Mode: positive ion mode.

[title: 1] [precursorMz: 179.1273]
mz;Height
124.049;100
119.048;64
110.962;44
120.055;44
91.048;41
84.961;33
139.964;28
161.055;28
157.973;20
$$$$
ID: Losses from the precursor: C3H9N to 120.055. Low-mass fragments fit 120.055 C6H6N3+. No formula scored well. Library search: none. Elutes at 1.8 min.

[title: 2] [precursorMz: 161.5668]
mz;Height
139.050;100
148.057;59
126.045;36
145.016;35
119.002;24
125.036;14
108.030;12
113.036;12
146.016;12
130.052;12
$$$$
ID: No formula scored well. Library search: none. Elutes at 2.2 min.

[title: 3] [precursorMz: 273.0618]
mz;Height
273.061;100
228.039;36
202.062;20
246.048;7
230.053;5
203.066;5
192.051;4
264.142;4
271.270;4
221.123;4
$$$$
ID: Losses from the precursor: CH3NO to 228.039. Ion formula probably C12H9N4O4+. Elutes at 2.5 min.

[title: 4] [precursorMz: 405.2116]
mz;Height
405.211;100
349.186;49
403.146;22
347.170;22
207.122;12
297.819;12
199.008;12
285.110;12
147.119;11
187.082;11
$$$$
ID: No formula scored well. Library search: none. Elutes at 2.6 min.

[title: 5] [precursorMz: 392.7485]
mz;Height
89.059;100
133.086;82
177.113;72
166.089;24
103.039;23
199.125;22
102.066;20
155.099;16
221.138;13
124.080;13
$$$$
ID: Low-mass fragments fit 103.039 C4H7O3+, 89.059 C4H9O2+. No formula scored well. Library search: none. Elutes at 3.3 min.

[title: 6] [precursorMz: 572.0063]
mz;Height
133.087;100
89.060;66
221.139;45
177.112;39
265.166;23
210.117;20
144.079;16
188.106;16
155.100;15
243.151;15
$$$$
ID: Low-mass fragments fit 89.060 C4H9O2+. No formula scored well. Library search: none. Elutes at 3.9 min.

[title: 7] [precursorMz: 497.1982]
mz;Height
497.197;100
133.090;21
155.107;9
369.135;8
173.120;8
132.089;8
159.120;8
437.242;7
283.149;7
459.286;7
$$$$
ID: Low-mass fragments fit 155.107 C9H15O2+. No formula scored well. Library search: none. Elutes at 4.3 min.

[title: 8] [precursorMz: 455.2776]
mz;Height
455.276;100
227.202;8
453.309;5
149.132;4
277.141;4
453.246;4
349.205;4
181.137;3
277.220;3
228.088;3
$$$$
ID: Composition C26H40NaO5+; not identified further. This ion alone may not settle the call. Elutes at 6.0 min.

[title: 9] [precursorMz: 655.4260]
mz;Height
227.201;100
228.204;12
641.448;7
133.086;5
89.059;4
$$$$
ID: Tentatively CCCCCCCCCCCC(=O)OCCOCCOCCOCCOCCOCCOCCOCCOCCOCC(=O)O or a related isomer (C32H62O13, [M+H]+). Class: Carboxylic acids and derivatives. (p = 0.66). Elutes at 6.2 min.
Ranked candidates for C32H62O13 [M+H]+: CCCCCCCCCCCC(=O)OCCOCCOCCOCCOCCOCCOCCOCCOCCOCC(=O)O, p=66% | something else, p=34%

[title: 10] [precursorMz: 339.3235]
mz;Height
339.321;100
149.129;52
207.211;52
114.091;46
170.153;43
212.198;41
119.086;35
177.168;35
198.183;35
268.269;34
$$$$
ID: Ion formula probably C22H43O2+. A better scan would help confirm this. Elutes at 8.5 min.

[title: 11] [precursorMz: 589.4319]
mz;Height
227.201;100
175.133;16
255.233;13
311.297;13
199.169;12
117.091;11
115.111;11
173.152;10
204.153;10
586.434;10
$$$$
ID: Low-mass fragments fit 117.091 C6H13O2+. No formula scored well. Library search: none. Elutes at 8.5 min.

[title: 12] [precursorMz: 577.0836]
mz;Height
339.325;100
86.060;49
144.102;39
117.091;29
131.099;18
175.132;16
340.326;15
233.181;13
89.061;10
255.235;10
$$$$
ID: Low-mass fragments fit 86.060 C4H8NO+. No formula scored well. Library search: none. Elutes at 8.6 min.

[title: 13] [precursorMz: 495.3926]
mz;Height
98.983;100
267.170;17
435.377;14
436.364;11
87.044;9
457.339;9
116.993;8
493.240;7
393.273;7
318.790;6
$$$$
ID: Low-mass fragments fit 87.044 C4H7O2+. No formula scored well. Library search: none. Elutes at 9.5 min.

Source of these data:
Organism or sample type: Homo sapiens
MS platform: maXis impact HD
Sample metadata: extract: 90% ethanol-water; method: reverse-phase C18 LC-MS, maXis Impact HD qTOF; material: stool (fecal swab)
Project: American Gut Phase 1 - Metabolomics
Keywords: human, stool, fecal, metabolome
Accession: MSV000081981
